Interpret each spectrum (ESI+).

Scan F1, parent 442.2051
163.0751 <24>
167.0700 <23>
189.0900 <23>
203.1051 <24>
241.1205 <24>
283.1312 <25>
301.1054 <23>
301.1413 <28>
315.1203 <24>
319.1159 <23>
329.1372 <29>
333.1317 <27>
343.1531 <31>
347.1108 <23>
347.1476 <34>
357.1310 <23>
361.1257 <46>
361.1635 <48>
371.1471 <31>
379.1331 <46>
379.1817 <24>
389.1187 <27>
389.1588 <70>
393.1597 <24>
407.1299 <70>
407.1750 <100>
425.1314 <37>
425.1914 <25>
Ion formula C21H32NO9+; adduct and structure open. tR 5.4 min.
Annotated peaks: 389.1588 C21H25O7+ (loss of 2 H2O + NH3); 371.1471 C21H23O6+ (loss of H9NO3); 361.1635 C20H25O6+ (loss of CH7NO3); 361.1257 C19H21O7+ (loss of C2H11NO2); 357.1310 C20H21O6+ (loss of CH11NO3); 347.1476 C19H23O6+ (loss of C2H9NO3); 347.1108 C18H19O7+ (loss of C3H13NO2); 343.1531 C20H23O5+ (loss of CH9NO4); 333.1317 C18H21O6+; 329.1372 C19H21O5+; 315.1203 C18H19O5+; 301.1413 C18H21O4+; 283.1312 C18H19O3+; 241.1205 C16H17O2+; 203.1051 C13H15O2+; 189.0900 C12H13O2+; 167.0700 C9H11O3+; 163.0751 C10H11O2+

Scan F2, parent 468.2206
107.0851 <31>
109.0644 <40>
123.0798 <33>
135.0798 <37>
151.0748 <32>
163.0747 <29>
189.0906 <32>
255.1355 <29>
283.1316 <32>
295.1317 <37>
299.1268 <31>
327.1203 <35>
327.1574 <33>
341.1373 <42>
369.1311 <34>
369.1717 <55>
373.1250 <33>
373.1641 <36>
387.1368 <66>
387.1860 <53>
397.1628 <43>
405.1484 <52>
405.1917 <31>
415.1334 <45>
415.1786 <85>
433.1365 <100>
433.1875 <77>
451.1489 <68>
Ion formula C23H34NO9+; adduct and structure open. tR 5.4 min.

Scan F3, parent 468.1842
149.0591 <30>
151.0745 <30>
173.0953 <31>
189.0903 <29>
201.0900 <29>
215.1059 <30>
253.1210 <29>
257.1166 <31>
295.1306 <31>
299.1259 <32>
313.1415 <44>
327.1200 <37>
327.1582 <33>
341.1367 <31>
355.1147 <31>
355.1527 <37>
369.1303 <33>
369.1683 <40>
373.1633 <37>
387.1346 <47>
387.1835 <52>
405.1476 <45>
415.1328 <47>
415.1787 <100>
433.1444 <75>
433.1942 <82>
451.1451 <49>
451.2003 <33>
Likely formula C22H26O10 ([M+NH4]+, ion C22H30NO10+). This scan alone may not settle the call. tR 5.5 min.
Annotated peaks: 373.1633 C21H25O6+ (loss of CH5NO4); 369.1303 C21H21O6+ (loss of CH9NO4); 355.1527 C21H23O5+; 355.1147 C20H19O6+; 341.1367 C20H21O5+; 327.1582 C20H23O4+; 327.1200 C19H19O5+; 313.1415 C19H21O4+; 299.1259 C18H19O4+; 295.1306 C19H19O3+; 257.1166 C16H17O3+; 253.1210 C17H17O2+; 215.1059 C14H15O2+; 201.0900 C13H13O2+; 189.0903 C12H13O2+; 173.0953 C12H13O+; 151.0745 C9H11O2+; 149.0591 C9H9O2+

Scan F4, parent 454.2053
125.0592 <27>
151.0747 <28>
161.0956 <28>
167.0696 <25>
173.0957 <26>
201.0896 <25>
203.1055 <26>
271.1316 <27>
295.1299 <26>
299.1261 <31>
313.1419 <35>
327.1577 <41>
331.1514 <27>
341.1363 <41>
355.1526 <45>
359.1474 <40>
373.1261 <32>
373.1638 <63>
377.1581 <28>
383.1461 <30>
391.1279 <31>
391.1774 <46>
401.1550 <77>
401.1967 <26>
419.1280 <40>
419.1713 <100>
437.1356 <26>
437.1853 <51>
Likely formula C22H28O9 ([M+NH4]+, ion C22H32NO9+). tR 5.5 min.
Annotated peaks: 383.1461 C22H23O6+ (loss of H9NO3); 377.1581 C20H25O7+ (loss of C2H7NO2); 373.1638 C21H25O6+ (loss of CH7NO3); 373.1261 C20H21O7+ (loss of C2H11NO2); 359.1474 C20H23O6+ (loss of C2H9NO3); 355.1526 C21H23O5+ (loss of CH9NO4); 341.1363 C20H21O5+; 331.1514 C19H23O5+; 327.1577 C20H23O4+; 313.1419 C19H21O4+; 271.1316 C17H19O3+; 203.1055 C13H15O2+; 201.0896 C13H13O2+; 173.0957 C12H13O+; 167.0696 C9H11O3+; 161.0956 C11H13O+; 151.0747 C9H11O2+; 125.0592 C7H9O2+

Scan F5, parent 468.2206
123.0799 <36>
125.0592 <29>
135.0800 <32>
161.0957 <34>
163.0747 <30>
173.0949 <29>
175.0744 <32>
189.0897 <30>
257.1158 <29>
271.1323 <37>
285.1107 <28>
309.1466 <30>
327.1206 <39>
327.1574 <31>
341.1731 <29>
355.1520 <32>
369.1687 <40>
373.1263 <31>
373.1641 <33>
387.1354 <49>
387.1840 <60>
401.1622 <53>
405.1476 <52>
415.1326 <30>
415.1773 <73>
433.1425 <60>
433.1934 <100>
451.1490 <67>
Likely formula C23H30O9 ([M+NH4]+, ion C23H34NO9+). tR 5.5 min.
Annotated peaks: 373.1641 C21H25O6+ (loss of C2H9NO3); 373.1263 C20H21O7+ (loss of C3H13NO2); 369.1687 C22H25O5+ (loss of CH9NO4); 355.1520 C21H23O5+; 341.1731 C21H25O4+; 327.1574 C20H23O4+; 309.1466 C20H21O3+; 271.1323 C17H19O3+; 257.1158 C16H17O3+; 189.0897 C12H13O2+; 175.0744 C11H11O2+; 173.0949 C12H13O+; 163.0747 C10H11O2+; 161.0957 C11H13O+; 135.0800 C9H11O+; 125.0592 C7H9O2+; 123.0799 C8H11O+

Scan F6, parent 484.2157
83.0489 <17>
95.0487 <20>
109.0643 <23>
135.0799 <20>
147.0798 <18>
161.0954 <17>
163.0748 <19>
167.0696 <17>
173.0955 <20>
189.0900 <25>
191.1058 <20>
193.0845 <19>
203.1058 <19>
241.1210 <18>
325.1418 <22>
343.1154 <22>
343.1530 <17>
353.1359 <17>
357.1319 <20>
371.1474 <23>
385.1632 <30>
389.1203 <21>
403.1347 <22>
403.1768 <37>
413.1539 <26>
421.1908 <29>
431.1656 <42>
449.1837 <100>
Ion formula C23H34NO10+; adduct and structure open. tR 5.6 min.
Annotated peaks: 421.1908 C18H31NO10+•; 389.1203 C20H21O8+ (loss of C3H13NO2); 385.1632 C22H25O6+ (loss of CH9NO4); 371.1474 C21H23O6+; 357.1319 C20H21O6+; 353.1359 C21H21O5+; 343.1530 C20H23O5+; 325.1418 C20H21O4+; 241.1210 C16H17O2+; 203.1058 C13H15O2+; 193.0845 C11H13O3+; 191.1058 C12H15O2+; 189.0900 C12H13O2+; 173.0955 C12H13O+; 167.0696 C9H11O3+; 163.0748 C10H11O2+; 161.0954 C11H13O+; 147.0798 C10H11O+; 135.0799 C9H11O+; 109.0643 C7H9O+; 95.0487 C6H7O+; 83.0489 C5H7O+

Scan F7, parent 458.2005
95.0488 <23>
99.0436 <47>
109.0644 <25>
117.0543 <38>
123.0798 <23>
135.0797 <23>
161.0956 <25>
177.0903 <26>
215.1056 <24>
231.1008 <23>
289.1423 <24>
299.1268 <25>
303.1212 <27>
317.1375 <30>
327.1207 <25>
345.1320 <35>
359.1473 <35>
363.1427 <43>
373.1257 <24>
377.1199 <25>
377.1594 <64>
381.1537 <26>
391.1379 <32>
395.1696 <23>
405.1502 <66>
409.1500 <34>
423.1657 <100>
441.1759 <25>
Likely formula C21H28O10 ([M+NH4]+, ion C21H32NO10+). tR 5.6 min.
Annotated peaks: 395.1696 C20H27O8+ (loss of CH5NO2); 391.1379 C20H23O8+ (loss of CH9NO2); 381.1537 C19H25O8+ (loss of C2H7NO2); 377.1594 C20H25O7+ (loss of CH7NO3); 377.1199 C19H21O8+ (loss of C2H11NO2); 373.1257 C20H21O7+ (loss of CH11NO3); 363.1427 C19H23O7+ (loss of C2H9NO3); 359.1473 C20H23O6+ (loss of CH9NO4); 345.1320 C19H21O6+; 327.1207 C19H19O5+; 317.1375 C18H21O5+; 299.1268 C18H19O4+; 289.1423 C17H21O4+; 231.1008 C14H15O3+; 215.1056 C14H15O2+; 177.0903 C11H13O2+; 161.0956 C11H13O+; 135.0797 C9H11O+; 123.0798 C8H11O+; 117.0543 C5H9O3+; 109.0644 C7H9O+; 99.0436 C5H7O2+; 95.0488 C6H7O+

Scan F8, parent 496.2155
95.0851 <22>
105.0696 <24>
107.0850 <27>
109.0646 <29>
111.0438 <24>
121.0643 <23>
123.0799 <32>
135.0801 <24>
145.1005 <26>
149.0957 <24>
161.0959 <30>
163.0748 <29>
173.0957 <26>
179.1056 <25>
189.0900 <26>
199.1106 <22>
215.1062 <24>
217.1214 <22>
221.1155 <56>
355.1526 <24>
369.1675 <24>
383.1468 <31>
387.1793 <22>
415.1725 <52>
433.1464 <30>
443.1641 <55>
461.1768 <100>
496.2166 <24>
Ion formula probably C24H34NO10+. tR 5.6 min.
Annotated peaks: 496.2166 C24H34NO10+ (precursor); 461.1768 C24H29O9+ (loss of H2O + NH3); 433.1464 C22H25O9+ (loss of C2H9NO); 415.1725 C23H27O7+ (loss of CH7NO3); 387.1793 C22H27O6+; 383.1468 C22H23O6+; 369.1675 C22H25O5+; 355.1526 C21H23O5+; 221.1155 C13H17O3+; 217.1214 C14H17O2+; 215.1062 C14H15O2+; 199.1106 C14H15O+; 189.0900 C12H13O2+; 179.1056 C11H15O2+; 173.0957 C12H13O+; 163.0748 C10H11O2+; 161.0959 C11H13O+; 149.0957 C10H13O+; 145.1005 C11H13+; 135.0801 C9H11O+; 123.0799 C8H11O+; 121.0643 C8H9O+; 111.0438 C6H7O2+; 109.0646 C7H9O+; 107.0850 C8H11+; 105.0696 C8H9+; 95.0851 C7H11+

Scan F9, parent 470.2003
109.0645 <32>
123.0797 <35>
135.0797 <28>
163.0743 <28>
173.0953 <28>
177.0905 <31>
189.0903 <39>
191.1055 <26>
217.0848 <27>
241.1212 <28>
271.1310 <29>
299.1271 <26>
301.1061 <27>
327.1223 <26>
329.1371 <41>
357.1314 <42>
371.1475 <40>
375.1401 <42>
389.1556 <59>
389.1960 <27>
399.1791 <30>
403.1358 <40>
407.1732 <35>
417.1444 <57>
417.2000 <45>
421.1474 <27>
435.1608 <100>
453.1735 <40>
Likely formula C22H28O10 ([M+NH4]+, ion C22H32NO10+). tR 5.6 min.
Annotated peaks: 453.1735 C22H29O10+ (loss of NH3); 421.1474 C21H25O9+ (loss of CH7NO); 403.1358 C21H23O8+ (loss of CH9NO2); 371.1475 C21H23O6+ (loss of CH9NO4); 357.1314 C20H21O6+; 329.1371 C19H21O5+; 327.1223 C19H19O5+; 271.1310 C17H19O3+; 241.1212 C16H17O2+; 217.0848 C13H13O3+; 191.1055 C12H15O2+; 189.0903 C12H13O2+; 177.0905 C11H13O2+; 173.0953 C12H13O+; 163.0743 C10H11O2+; 135.0797 C9H11O+; 123.0797 C8H11O+; 109.0645 C7H9O+

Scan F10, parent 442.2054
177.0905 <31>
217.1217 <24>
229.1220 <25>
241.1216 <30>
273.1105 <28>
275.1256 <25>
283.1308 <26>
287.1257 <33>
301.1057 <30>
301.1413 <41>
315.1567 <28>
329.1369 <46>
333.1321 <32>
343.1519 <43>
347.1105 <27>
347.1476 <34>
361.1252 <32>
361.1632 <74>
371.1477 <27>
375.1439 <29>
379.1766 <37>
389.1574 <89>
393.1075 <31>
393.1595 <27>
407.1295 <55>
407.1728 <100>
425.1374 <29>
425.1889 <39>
Likely formula C21H28O9 ([M+NH4]+, ion C21H32NO9+). tR 5.7 min.
Annotated peaks: 389.1574 C21H25O7+ (loss of 2 H2O + NH3); 375.1439 C20H23O7+ (loss of CH9NO2); 371.1477 C21H23O6+ (loss of H9NO3); 361.1632 C20H25O6+ (loss of CH7NO3); 361.1252 C19H21O7+ (loss of C2H11NO2); 347.1476 C19H23O6+ (loss of C2H9NO3); 347.1105 C18H19O7+ (loss of C3H13NO2); 343.1519 C20H23O5+ (loss of CH9NO4); 333.1321 C18H21O6+; 329.1369 C19H21O5+; 315.1567 C19H23O4+; 301.1413 C18H21O4+; 283.1308 C18H19O3+; 275.1256 C16H19O4+; 241.1216 C16H17O2+; 229.1220 C15H17O2+; 217.1217 C14H17O2+; 177.0905 C11H13O2+

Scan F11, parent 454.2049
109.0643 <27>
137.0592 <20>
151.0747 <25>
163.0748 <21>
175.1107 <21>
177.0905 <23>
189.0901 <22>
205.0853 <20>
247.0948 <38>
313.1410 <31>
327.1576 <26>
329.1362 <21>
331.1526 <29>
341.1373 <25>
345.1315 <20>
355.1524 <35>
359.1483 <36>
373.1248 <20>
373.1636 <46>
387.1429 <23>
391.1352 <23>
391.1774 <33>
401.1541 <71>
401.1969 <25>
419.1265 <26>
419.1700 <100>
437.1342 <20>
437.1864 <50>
Likely formula C22H28O9 ([M+NH4]+, ion C22H32NO9+). Class: Prenol lipids. tR 5.8 min.
Annotated peaks: 419.1700 C22H27O8+ (loss of H2O + NH3); 387.1429 C21H23O7+ (loss of CH9NO2); 373.1636 C21H25O6+ (loss of CH7NO3); 359.1483 C20H23O6+ (loss of C2H9NO3); 355.1524 C21H23O5+ (loss of CH9NO4); 345.1315 C19H21O6+; 341.1373 C20H21O5+; 331.1526 C19H23O5+; 329.1362 C19H21O5+; 327.1576 C20H23O4+; 313.1410 C19H21O4+; 247.0948 C14H15O4+; 205.0853 C12H13O3+; 189.0901 C12H13O2+; 177.0905 C11H13O2+; 175.1107 C12H15O+; 163.0748 C10H11O2+; 151.0747 C9H11O2+; 137.0592 C8H9O2+; 109.0643 C7H9O+

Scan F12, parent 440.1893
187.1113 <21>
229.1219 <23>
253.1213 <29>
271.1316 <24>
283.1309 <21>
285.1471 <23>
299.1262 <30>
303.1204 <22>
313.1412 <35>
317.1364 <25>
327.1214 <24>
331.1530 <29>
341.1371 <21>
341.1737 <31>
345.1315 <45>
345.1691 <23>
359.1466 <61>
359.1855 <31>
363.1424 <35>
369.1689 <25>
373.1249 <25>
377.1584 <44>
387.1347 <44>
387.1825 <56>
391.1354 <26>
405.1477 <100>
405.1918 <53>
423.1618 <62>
Likely formula C21H26O9 ([M+NH4]+, ion C21H30NO9+). tR 5.8 min.
Annotated peaks: 423.1618 C21H27O9+ (loss of NH3); 391.1354 C20H23O8+ (loss of CH7NO); 377.1584 C20H25O7+ (loss of CH5NO2); 363.1424 C19H23O7+ (loss of C2H7NO2); 359.1466 C20H23O6+ (loss of CH7NO3); 345.1691 C20H25O5+ (loss of CH5NO4); 345.1315 C19H21O6+ (loss of C2H9NO3); 341.1371 C20H21O5+ (loss of CH9NO4); 331.1530 C19H23O5+; 327.1214 C19H19O5+; 317.1364 C18H21O5+; 313.1412 C19H21O4+; 303.1204 C17H19O5+; 299.1262 C18H19O4+; 285.1471 C18H21O3+; 283.1309 C18H19O3+; 271.1316 C17H19O3+; 229.1219 C15H17O2+; 187.1113 C13H15O+

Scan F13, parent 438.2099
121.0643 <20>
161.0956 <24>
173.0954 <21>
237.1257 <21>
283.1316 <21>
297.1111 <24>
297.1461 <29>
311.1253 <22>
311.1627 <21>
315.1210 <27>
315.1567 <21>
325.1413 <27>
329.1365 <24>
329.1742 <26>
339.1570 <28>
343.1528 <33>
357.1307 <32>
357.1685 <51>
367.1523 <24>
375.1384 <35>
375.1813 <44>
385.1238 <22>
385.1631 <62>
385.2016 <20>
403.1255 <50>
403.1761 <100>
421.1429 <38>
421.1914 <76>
Likely formula C22H28O8 ([M+NH4]+, ion C22H32NO8+). tR 5.8 min.
Annotated peaks: 385.1631 C22H25O6+ (loss of 2 H2O + NH3); 367.1523 C22H23O5+ (loss of H9NO3); 357.1685 C21H25O5+ (loss of CH7NO3); 357.1307 C20H21O6+ (loss of C2H11NO2); 343.1528 C20H23O5+ (loss of C2H9NO3); 339.1570 C21H23O4+ (loss of CH9NO4); 329.1742 C20H25O4+; 329.1365 C19H21O5+; 325.1413 C20H21O4+; 315.1567 C19H23O4+; 311.1627 C20H23O3+; 311.1253 C19H19O4+; 297.1461 C19H21O3+; 237.1257 C17H17O+; 173.0954 C12H13O+; 161.0956 C11H13O+; 121.0643 C8H9O+

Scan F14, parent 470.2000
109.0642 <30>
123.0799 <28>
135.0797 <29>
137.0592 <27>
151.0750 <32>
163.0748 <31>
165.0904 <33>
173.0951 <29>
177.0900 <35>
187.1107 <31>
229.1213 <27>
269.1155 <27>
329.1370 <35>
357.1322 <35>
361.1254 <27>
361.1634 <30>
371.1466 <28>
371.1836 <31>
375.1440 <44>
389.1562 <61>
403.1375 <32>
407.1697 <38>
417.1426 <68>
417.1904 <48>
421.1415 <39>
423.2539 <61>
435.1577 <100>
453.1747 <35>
Likely formula C22H28O10 ([M+NH4]+, ion C22H32NO10+). tR 5.8 min.
Annotated peaks: 453.1747 C22H29O10+ (loss of NH3); 407.1697 C21H27O8+ (loss of CH5NO2); 403.1375 C21H23O8+ (loss of CH9NO2); 389.1562 C21H25O7+ (loss of CH7NO3); 371.1466 C21H23O6+ (loss of CH9NO4); 361.1634 C20H25O6+; 361.1254 C19H21O7+; 357.1322 C20H21O6+; 329.1370 C19H21O5+; 229.1213 C15H17O2+; 187.1107 C13H15O+; 177.0900 C11H13O2+; 173.0951 C12H13O+; 165.0904 C10H13O2+; 163.0748 C10H11O2+; 151.0750 C9H11O2+; 137.0592 C8H9O2+; 135.0797 C9H11O+; 123.0799 C8H11O+; 109.0642 C7H9O+

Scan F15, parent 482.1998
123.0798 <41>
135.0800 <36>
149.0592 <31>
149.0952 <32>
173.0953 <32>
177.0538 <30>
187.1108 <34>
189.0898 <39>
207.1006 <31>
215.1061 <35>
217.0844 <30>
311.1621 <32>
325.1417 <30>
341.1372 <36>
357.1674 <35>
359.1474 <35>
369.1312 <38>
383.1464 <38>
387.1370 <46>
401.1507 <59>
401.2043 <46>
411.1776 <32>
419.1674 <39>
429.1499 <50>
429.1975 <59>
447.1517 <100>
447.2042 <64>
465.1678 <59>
Ion formula C23H32NO10+; adduct and structure open. This scan alone may not settle the call. tR 5.9 min.
Annotated peaks: 429.1975 C20H31NO9+•; 419.1674 C22H27O8+ (loss of CH5NO2); 383.1464 C22H23O6+ (loss of CH9NO4); 369.1312 C21H21O6+; 359.1474 C20H23O6+; 357.1674 C21H25O5+; 341.1372 C20H21O5+; 325.1417 C20H21O4+; 311.1621 C20H23O3+; 217.0844 C13H13O3+; 215.1061 C14H15O2+; 207.1006 C12H15O3+; 189.0898 C12H13O2+; 187.1108 C13H15O+; 177.0538 C10H9O3+; 173.0953 C12H13O+; 149.0952 C10H13O+; 149.0592 C9H9O2+; 135.0800 C9H11O+; 123.0798 C8H11O+

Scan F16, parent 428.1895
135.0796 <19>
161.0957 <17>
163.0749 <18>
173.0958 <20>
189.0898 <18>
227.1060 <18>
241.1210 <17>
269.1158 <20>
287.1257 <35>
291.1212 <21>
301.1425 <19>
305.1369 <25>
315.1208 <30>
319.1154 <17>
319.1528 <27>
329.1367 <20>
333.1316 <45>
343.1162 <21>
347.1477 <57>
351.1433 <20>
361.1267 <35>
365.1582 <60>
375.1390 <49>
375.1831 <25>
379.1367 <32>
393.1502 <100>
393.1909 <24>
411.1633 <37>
Likely formula C20H26O9 ([M+NH4]+, ion C20H30NO9+). tR 5.9 min.
Annotated peaks: 411.1633 C20H27O9+ (loss of NH3); 379.1367 C19H23O8+ (loss of CH7NO); 365.1582 C19H25O7+ (loss of CH5NO2); 361.1267 C19H21O7+ (loss of CH9NO2); 351.1433 C18H23O7+ (loss of C2H7NO2); 347.1477 C19H23O6+ (loss of CH7NO3); 343.1162 C19H19O6+ (loss of CH11NO3); 333.1316 C18H21O6+ (loss of C2H9NO3); 329.1367 C19H21O5+ (loss of CH9NO4); 319.1528 C18H23O5+; 319.1154 C17H19O6+; 315.1208 C18H19O5+; 305.1369 C17H21O5+; 301.1425 C18H21O4+; 291.1212 C16H19O5+; 287.1257 C17H19O4+; 269.1158 C17H17O3+; 227.1060 C15H15O2+; 189.0898 C12H13O2+; 173.0958 C12H13O+; 163.0749 C10H11O2+; 161.0957 C11H13O+; 135.0796 C9H11O+

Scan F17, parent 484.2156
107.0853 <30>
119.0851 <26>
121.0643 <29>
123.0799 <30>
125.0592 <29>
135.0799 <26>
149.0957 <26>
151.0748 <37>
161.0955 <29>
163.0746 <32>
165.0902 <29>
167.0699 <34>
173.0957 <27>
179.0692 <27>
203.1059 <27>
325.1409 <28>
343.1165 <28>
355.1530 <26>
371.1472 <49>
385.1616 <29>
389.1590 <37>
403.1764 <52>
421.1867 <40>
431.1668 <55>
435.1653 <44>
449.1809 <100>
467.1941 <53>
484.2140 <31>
Likely formula C23H30O10 ([M+NH4]+, ion C23H34NO10+). tR 5.9 min.
Annotated peaks: 484.2140 C23H34NO10+ (precursor); 431.1668 C23H27O8+ (loss of 2 H2O + NH3); 389.1590 C21H25O7+ (loss of C2H9NO3); 385.1616 C22H25O6+ (loss of CH9NO4); 371.1472 C21H23O6+; 355.1530 C21H23O5+; 325.1409 C20H21O4+; 203.1059 C13H15O2+; 179.0692 C10H11O3+; 173.0957 C12H13O+; 167.0699 C9H11O3+; 165.0902 C10H13O2+; 163.0746 C10H11O2+; 161.0955 C11H13O+; 151.0748 C9H11O2+; 149.0957 C10H13O+; 135.0799 C9H11O+; 125.0592 C7H9O2+; 123.0799 C8H11O+; 121.0643 C8H9O+; 119.0851 C9H11+; 107.0853 C8H11+

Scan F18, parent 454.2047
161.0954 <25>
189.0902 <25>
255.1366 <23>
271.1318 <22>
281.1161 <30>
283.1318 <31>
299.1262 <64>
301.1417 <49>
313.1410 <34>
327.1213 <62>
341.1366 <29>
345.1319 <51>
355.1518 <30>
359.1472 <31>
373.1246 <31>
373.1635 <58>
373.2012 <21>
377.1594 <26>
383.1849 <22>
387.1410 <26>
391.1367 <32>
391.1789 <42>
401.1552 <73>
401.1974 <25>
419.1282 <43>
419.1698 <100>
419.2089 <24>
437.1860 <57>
Likely formula C22H28O9 ([M+NH4]+, ion C22H32NO9+). tR 5.9 min.
Annotated peaks: 419.1698 C22H27O8+ (loss of H2O + NH3); 391.1367 C20H23O8+ (loss of C2H9NO); 387.1410 C21H23O7+ (loss of CH9NO2); 377.1594 C20H25O7+ (loss of C2H7NO2); 373.1635 C21H25O6+ (loss of CH7NO3); 359.1472 C20H23O6+ (loss of C2H9NO3); 355.1518 C21H23O5+ (loss of CH9NO4); 345.1319 C19H21O6+; 341.1366 C20H21O5+; 327.1213 C19H19O5+; 313.1410 C19H21O4+; 301.1417 C18H21O4+; 271.1318 C17H19O3+; 255.1366 C17H19O2+; 189.0902 C12H13O2+; 161.0954 C11H13O+
Chance of each structure for C22H28O9 [M+NH4]+: 0.19 holocanthone, CC(=O)OC1C(=O)OC2CC3C(C)=CC(=O)C(O)C3(C)C3C4(O)OCC23C1C(C)C4O; 0.81 other

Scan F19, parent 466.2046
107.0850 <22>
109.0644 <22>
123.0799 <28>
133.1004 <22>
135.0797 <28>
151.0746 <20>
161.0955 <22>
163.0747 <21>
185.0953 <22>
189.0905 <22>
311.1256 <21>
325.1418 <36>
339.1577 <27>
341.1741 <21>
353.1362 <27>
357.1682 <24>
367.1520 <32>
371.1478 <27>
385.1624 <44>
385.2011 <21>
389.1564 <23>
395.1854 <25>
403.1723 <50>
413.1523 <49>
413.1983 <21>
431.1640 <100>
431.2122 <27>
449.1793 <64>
Likely formula C23H28O9 ([M+NH4]+, ion C23H32NO9+). tR 5.9 min.
Annotated peaks: 449.1793 C23H29O9+ (loss of NH3); 403.1723 C22H27O7+ (loss of CH5NO2); 389.1564 C21H25O7+ (loss of C2H7NO2); 385.1624 C22H25O6+ (loss of CH7NO3); 371.1478 C21H23O6+ (loss of C2H9NO3); 367.1520 C22H23O5+ (loss of CH9NO4); 357.1682 C21H25O5+; 353.1362 C21H21O5+; 341.1741 C21H25O4+; 339.1577 C21H23O4+; 325.1418 C20H21O4+; 189.0905 C12H13O2+; 185.0953 C13H13O+; 163.0747 C10H11O2+; 161.0955 C11H13O+; 151.0746 C9H11O2+; 135.0797 C9H11O+; 133.1004 C10H13+; 123.0799 C8H11O+; 109.0644 C7H9O+; 107.0850 C8H11+

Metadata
Source given for the study: environmental samples
MS platform: Q Exactive
Study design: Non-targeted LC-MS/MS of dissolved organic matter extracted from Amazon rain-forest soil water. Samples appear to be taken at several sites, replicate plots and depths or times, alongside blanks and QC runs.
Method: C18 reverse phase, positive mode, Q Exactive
Material: soil dissolved organic matter
Setting: Amazon rain-forest soil
Extract: solid phase extraction (PPL), methanol
Dataset: Soil DOM
